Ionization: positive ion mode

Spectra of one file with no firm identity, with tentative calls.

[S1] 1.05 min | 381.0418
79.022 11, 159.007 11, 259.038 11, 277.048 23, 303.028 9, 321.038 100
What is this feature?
Formula candidates: C15H14ClN4O4S+ (score 0.22, explains 100%).

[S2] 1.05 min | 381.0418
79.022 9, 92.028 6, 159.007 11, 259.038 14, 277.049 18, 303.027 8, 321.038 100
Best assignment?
Formula candidates: C12H17N2O8S2+ (score 0.63, explains 92%); C15H14ClN4O4S+ (score 0.11, explains 92%). If right, neutral C12H16N2O8S2, [M+H]+. Under C12H17N2O8S2+: peaks explained: 321.038 C10H13N2O8S+, 303.027 C10H11N2O7S+, 277.049 C9H13N2O6S+, 259.038 C9H11N2O5S+, 79.022 C2H7OS+.

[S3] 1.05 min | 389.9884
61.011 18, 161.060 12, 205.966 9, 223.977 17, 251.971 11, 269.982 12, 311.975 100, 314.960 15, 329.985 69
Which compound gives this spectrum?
Likely inorganic or metal-containing ion. Estimated probability 0.80.

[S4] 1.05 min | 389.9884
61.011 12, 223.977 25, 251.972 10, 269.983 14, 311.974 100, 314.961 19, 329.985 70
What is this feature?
Likely inorganic or metal-containing ion. Estimated probability 0.80.

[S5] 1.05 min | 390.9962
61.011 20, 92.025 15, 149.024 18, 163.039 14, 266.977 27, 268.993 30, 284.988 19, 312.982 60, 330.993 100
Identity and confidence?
Formula candidates: C13H11O12S+ (score 0.15, explains 91%).

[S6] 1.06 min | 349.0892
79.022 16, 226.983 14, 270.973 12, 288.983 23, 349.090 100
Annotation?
Composition C15H18NaO8+; not identified further. This ion alone may not settle the call.

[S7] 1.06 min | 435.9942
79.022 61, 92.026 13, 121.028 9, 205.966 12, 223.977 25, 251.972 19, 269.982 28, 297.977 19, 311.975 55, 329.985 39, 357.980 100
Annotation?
Likely inorganic or metal-containing ion. Estimated probability 0.80.

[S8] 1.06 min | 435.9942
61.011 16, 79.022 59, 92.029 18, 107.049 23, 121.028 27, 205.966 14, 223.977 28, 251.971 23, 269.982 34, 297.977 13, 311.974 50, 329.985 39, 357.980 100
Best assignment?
Likely inorganic or metal-containing ion. Estimated probability 0.80.

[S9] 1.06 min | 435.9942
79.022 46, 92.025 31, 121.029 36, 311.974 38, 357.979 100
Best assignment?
Likely inorganic or metal-containing ion. This scan alone may not settle the call. Estimated probability 0.78.

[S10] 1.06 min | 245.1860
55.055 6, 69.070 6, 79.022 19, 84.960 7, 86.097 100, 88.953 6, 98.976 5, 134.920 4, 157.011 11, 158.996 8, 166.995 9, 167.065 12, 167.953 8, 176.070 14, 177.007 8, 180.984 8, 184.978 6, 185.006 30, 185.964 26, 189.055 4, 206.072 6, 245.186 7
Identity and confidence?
Tentative composition C12H25N2O3+. Some main peaks are unassigned, so the spectrum may be mixed.

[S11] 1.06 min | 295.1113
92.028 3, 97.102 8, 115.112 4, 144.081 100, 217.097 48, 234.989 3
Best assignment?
Formula candidates: C14H19N2O3S+ (score 0.78, explains 86%). If right, neutral C14H18N2O3S, [M+H]+. Under C14H19N2O3S+: assigned ions: 217.097 C12H13N2O2+, 144.081 C10H10N+, 97.102 C7H13+.

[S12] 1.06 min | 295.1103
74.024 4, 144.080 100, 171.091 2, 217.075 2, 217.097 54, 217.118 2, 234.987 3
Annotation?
Formula candidates: C14H19N2O3S+ (score 0.30, explains 77%). By mass alone: 144.080 C10H10N+.

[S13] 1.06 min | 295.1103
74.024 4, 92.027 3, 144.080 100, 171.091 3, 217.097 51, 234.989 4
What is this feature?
Formula candidates: C14H19N2O3S+ (score 0.25, explains 78%). By mass alone: 144.080 C10H10N+.

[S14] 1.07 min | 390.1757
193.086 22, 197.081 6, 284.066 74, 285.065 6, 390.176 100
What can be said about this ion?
Composition C17H28NO9+; not identified further. This scan alone may not settle the call.

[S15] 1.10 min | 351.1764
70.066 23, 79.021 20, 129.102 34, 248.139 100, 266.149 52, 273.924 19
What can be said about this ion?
By mass alone: 129.102 C6H13N2O+, 70.066 C4H8N+. Possible markers: 70.066 (proline immonium).

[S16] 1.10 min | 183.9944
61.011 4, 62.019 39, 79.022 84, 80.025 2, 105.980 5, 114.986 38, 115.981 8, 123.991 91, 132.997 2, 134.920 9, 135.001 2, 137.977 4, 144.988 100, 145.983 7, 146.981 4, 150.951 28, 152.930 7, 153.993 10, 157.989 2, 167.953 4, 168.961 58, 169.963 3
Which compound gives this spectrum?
Likely inorganic or metal-containing ion. Estimated probability 0.80.

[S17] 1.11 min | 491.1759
92.029 14, 147.044 8 <C9H7O2+>, 163.039 100 <C9H7O3+>, 325.093 7
What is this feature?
Tentative composition C21H31O13+. Estimated probability 0.83.
Candidates for C21H30O13 [M+H]+, with the chance of each: CC(O)C(O)C(O)C(O)COC1OC(COC(=O)C=Cc2ccc(O)c(O)c2)C(O)C(O)C1O (28%) | other (72%)

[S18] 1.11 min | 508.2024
145.029 5 <C9H5O2+>, 163.039 100 <C9H7O3+>, 181.049 6 <C9H9O4+>, 325.092 8
What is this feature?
Tentative composition C21H34NO13+. Estimated probability 0.78.

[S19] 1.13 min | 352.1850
75.056 27 <C2H7N2O+>, 79.022 43, 86.097 49 <C5H12N+>, 136.076 27 <C8H10NO+>, 143.118 100 <C7H15N2O+>, 165.054 28 <C9H9O3+>, 182.081 47 <C9H12NO3+>, 246.938 25, 263.941 28, 273.925 100, 291.936 37
What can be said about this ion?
C17H26N3O5+; most likely C17H25N3O5 as [M+H]+. No structure assigned. Estimated probability 0.98.
Candidates for C17H25N3O5 [M+H]+, with the chance of each: Gly-Leu-Tyr, CC(C)CC(NC(=O)CN)C(=O)NC(Cc1ccc(O)cc1)C(=O)O (10%) | Gly-Ile-Tyr, CCC(C)C(NC(=O)CN)C(=O)NC(Cc1ccc(O)cc1)C(=O)O (5%) | other (85%)

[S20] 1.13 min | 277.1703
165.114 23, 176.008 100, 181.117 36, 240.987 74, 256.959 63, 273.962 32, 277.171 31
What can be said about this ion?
Tentative composition C19H21N2+. This ion alone may not settle the call. Some main peaks are unassigned, so the spectrum may be mixed.

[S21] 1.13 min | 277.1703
79.054 8 <C6H7+>, 81.070 15 <C6H9+>, 168.080 9 <C12H10N+>, 235.123 7 <C16H15N2+ loss of C3H6>, 277.170 100 <C19H21N2+ precursor>
What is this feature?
Tentatively cinchonine, C=CC1CN2CCC1CC2C(O)c1ccnc2ccccc12 or a related isomer (C19H22N2O, [M+H-H2O]+). This ion alone may not settle the call. Estimated probability 0.51.

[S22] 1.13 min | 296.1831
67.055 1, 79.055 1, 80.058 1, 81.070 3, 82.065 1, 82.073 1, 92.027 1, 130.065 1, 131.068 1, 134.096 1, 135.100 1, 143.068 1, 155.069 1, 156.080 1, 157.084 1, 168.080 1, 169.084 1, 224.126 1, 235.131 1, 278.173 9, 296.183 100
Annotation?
Composition C19H23N2O+; not identified further. What was isolated is the M+1 isotope of that ion.
